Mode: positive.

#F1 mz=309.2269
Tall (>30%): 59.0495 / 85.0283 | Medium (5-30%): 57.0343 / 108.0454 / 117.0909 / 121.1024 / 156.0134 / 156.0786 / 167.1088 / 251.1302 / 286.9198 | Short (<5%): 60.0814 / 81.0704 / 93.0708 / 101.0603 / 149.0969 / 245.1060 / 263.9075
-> Tentatively PPG (5), CC(O)COC(C)COC(C)COC(C)COC(C)CO (C15H32O6, [M+H]+). Observed at 2.9 min.
Annotated peaks: 57.0343: C3H5O+; 59.0495: C3H7O+; 85.0283: C4H5O2+; 117.0909: C6H13O2+
Possible structures for C15H32O6 [M+H]+ (probability): PPG (5), CC(O)COC(C)COC(C)COC(C)COC(C)CO (59%); CC(O)COCC(C)OC(C)COCC(C)OC(C)CO (3%); none of these (38%)

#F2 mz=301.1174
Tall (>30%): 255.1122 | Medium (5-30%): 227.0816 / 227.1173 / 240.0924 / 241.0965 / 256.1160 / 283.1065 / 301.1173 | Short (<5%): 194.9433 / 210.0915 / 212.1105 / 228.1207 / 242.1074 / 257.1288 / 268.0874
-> Likely formula C16H16N2O4 ([M+H]+, ion C16H17N2O4+). Observed at 2.9 min.
Annotated peaks: 227.0816: C13H11N2O2+; 227.1173: C14H15N2O+; 241.0965: C14H13N2O2+; 255.1122: C15H15N2O2+; 283.1065: C16H15N2O3+; 301.1173: C16H17N2O4+ precursor
Possible structures for C16H16N2O4 [M+H]+ (probability): C=CC1=C(C)C(=CC2=C(C)C(=CCC(=O)O)C(=O)N2)NC1=O (in silico) (5%); C=CC1=C(C)C(=O)NC1=CC1=C(C)C(=CCC(=O)O)C(=O)N1 (in silico) (5%); none of these (90%)

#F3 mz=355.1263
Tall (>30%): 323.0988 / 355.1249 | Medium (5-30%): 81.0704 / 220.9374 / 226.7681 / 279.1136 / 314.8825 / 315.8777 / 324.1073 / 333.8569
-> Likely formula C17H20N2O5 ([M+Na]+, ion C17H20N2NaO5+). Observed at 2.9 min.
Annotated peaks: 81.0704: C6H9+; 279.1136: C17H15N2O2+; 323.0988: C16H16N2NaO4+; 324.1073: C16H17N2NaO4+•; 355.1249: C17H20N2NaO5+ precursor

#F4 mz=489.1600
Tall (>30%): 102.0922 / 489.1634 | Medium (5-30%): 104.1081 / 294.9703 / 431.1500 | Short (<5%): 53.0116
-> By mass alone: 104.1081 C5H14NO+, 102.0922 C5H12NO+. Possible markers: 104.1081 (choline). Observed at 2.9 min.

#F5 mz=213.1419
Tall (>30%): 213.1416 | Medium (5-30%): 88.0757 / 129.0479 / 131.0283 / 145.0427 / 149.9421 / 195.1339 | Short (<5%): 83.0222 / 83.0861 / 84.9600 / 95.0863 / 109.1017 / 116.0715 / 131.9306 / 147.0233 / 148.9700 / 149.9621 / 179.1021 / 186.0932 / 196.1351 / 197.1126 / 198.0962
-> By mass alone: 83.0861 C6H11+. Observed at 2.9 min.

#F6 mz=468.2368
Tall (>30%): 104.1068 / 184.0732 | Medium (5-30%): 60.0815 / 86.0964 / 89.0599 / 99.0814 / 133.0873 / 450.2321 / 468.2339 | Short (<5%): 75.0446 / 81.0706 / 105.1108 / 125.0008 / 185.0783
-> A weak lead: LPC 12:2;O2, C20H38NO9P, [M+H]+. Observed at 2.9 min.
Annotated peaks: 60.0815: C3H10N+; 86.0964: C5H12N+; 89.0599: C4H9O2+; 99.0814: C6H11O+; 104.1068: C5H14NO+; 125.0008: C2H6O4P+; 184.0732: C5H15NO4P+; 468.2339: C20H39NO9P+ precursor

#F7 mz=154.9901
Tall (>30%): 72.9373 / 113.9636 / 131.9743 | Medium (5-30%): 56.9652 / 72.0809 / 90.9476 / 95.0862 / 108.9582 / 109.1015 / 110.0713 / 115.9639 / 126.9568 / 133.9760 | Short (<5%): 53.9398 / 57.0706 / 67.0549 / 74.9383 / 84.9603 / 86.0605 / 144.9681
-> Reads as inorganic or metal-containing ion. Observed at 2.9 min.

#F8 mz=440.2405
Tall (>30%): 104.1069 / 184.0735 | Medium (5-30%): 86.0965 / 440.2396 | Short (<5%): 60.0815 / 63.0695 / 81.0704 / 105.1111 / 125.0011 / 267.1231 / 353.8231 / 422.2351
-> A weak lead: PC 11:0, C19H38NO8P, [M+H]+. Observed at 2.9 min.
Annotated peaks: 86.0965: C5H12N+; 104.1069: C5H14NO+; 184.0735: C5H15NO4P+; 440.2396: C19H39NO8P+ precursor

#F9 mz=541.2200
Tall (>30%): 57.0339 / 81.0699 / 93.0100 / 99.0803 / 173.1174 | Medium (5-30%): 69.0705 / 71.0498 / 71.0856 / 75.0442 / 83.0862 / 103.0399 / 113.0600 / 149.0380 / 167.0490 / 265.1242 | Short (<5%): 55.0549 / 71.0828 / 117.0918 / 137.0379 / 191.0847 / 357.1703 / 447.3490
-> By mass alone: 83.0862 C6H11+, 81.0699 C6H9+, 75.0442 C3H7O2+, 71.0856 C5H11+, 71.0498 C4H7O+, 69.0705 C5H9+, 57.0339 C3H5O+. Observed at 2.9 min.

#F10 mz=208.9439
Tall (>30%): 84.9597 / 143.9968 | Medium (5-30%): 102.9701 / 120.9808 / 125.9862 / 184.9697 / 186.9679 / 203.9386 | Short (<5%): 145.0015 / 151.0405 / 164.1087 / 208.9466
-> Reads as inorganic or metal-containing ion. Observed at 2.9 min.

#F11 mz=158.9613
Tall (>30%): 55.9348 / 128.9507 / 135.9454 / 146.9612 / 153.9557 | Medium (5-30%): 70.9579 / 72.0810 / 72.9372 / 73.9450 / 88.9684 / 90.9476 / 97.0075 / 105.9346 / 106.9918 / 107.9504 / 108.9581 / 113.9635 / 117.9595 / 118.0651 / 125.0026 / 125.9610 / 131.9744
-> Reads as inorganic or metal-containing ion. Observed at 2.9 min.

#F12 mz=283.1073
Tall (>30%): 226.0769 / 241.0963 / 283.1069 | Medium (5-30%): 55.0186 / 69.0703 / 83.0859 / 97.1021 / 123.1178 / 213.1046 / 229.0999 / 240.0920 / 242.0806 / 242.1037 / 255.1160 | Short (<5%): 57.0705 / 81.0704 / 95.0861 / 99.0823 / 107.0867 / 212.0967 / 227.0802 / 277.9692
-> Tentative composition C16H15N2O3+. Another ion of the same compound would help confirm this. Observed at 2.9 min.
Annotated peaks: 55.0186: C3H3O+; 57.0705: C4H9+; 69.0703: C5H9+; 241.0963: C14H13N2O2+; 242.0806: C14H12NO3+; 242.1037: C14H14N2O2+•; 283.1069: C16H15N2O3+ precursor

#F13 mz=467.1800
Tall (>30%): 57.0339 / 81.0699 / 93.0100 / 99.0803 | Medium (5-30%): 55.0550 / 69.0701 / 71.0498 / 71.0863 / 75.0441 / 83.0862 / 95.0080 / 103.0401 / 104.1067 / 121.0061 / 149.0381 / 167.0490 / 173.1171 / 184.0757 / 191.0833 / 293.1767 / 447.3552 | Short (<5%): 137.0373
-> By mass alone: 104.1067 C5H14NO+, 83.0862 C6H11+, 81.0699 C6H9+, 75.0441 C3H7O2+, 71.0863 C5H11+, 71.0498 C4H7O+, 69.0701 C5H9+, 57.0339 C3H5O+, 55.0550 C4H7+. Observed at 2.9 min.

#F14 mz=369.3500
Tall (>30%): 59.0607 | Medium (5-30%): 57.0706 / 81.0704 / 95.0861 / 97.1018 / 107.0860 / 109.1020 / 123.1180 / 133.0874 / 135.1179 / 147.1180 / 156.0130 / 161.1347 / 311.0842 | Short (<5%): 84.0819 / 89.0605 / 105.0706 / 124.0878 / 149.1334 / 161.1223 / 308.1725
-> Composition C27H45+; not identified further. A better scan would help confirm this. Much of the strong signal is not assigned to this ion. Observed at 2.9 min.

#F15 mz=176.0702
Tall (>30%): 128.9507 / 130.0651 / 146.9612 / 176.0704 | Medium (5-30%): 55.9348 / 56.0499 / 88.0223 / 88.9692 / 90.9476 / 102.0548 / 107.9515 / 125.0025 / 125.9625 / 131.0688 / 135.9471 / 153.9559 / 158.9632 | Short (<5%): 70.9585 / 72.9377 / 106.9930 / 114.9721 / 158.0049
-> Likely Indole-3-acetic acid, O=C(O)Cc1c[nH]c2ccccc12 (C10H9NO2, [M+H]+). Much of the strong signal is not assigned to this ion. Observed at 3.0 min.

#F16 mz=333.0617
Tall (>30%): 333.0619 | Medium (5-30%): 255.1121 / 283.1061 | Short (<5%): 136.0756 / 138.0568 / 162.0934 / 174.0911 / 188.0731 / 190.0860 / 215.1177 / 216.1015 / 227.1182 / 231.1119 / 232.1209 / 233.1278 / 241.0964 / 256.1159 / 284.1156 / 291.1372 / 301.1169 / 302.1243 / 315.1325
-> Composition C12H14N4NaO4S+; not identified further. Another ion of the same compound would help confirm this. Observed at 3.0 min.

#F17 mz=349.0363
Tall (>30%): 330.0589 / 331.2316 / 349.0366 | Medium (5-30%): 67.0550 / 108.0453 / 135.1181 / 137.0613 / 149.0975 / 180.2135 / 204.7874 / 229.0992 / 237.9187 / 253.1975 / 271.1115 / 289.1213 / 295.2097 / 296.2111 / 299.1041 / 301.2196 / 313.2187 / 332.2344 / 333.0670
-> Tentative composition C12H14KN4O4S+. A better scan would help confirm this. Much of the strong signal is not assigned to this ion. Observed at 3.0 min.

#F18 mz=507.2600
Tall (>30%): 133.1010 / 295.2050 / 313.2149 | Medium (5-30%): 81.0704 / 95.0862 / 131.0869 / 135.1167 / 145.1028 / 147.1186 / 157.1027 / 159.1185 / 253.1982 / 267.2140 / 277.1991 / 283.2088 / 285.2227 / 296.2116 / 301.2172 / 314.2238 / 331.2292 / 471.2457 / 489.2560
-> Tentative composition C27H39O9+. A better scan would help confirm this. Observed at 3.0 min.
Annotated peaks: 81.0704: C6H9+; 95.0862: C7H11+; 133.1010: C10H13+; 135.1167: C10H15+; 277.1991: C14H29O5+; 285.2227: C20H29O+; 295.2050: C21H27O+; 301.2172: C20H29O2+; 313.2149: C21H29O2+; 314.2238: C21H30O2+•
Possible structures (probability): Cortolone-3-glucuronide, CC12CC(OC3OC(C(=O)O)C(O)C(O)C3O)CCC1CCC1C2C(=O)CC2(C)C1CCC2(O)C(O)CO as [M+H-2H2O]+ (15%); CC12CCC(OC3OC(C(=O)O)C(O)C(O)C3O)CC1CCC1C2C(O)CC2(C)C1CCC2(O)C(=O)CO as [M+H-2H2O]+ (9%); CC12CC(=O)C3C(CCC4CC(OC5OC(C(=O)O)C(O)C(O)C5O)CCC43C)C1CCC2C(=O)CO as [M+H-H2O]+ (5%); CC12CC(=O)C3C(CCC4CC(O)CCC43C)C1CCC2C(=O)COC1OC(C(=O)O)C(O)C(O)C1O as [M+H-H2O]+ (4%); none of these (67%)

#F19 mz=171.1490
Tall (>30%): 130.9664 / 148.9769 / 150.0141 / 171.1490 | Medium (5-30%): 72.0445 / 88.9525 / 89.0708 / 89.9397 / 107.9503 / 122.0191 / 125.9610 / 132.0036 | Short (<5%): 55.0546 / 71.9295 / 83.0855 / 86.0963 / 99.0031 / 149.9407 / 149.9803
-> Tentative composition C9H19N2O+. A better scan would help confirm this. Much of the strong signal is not assigned to this ion. Observed at 3.0 min.

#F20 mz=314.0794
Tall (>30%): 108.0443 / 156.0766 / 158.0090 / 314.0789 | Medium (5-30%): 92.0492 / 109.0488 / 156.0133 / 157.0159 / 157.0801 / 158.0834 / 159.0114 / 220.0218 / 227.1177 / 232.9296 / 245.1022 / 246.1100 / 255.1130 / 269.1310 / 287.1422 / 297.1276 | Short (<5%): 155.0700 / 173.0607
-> Tentative formulas, best first: C12H16N3O5S+, score 0.22. By mass alone: 92.0492 C6H6N+. Observed at 3.0 min.

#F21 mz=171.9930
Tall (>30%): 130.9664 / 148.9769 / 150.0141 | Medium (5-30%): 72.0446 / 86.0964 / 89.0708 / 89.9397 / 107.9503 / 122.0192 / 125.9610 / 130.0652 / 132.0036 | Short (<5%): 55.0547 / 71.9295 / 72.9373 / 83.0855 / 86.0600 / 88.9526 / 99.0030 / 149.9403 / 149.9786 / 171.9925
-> Reads as inorganic or metal-containing ion. A better scan would help confirm this. Observed at 3.0 min.

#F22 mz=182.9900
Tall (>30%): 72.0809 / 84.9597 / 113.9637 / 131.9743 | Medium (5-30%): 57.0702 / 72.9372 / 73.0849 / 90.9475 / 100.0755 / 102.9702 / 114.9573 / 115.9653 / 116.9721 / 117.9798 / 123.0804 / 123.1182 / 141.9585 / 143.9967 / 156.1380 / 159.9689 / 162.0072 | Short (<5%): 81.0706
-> Reads as inorganic or metal-containing ion. Observed at 3.0 min.

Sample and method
Organism: Homo sapiens
MS platform: Q Exactive
Preparation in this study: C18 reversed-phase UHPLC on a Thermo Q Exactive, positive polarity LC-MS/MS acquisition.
Method: C18 RP-UHPLC, positive mode, Q Exactive
Material: blood plasma
Title: ONR HumanStudy
Repository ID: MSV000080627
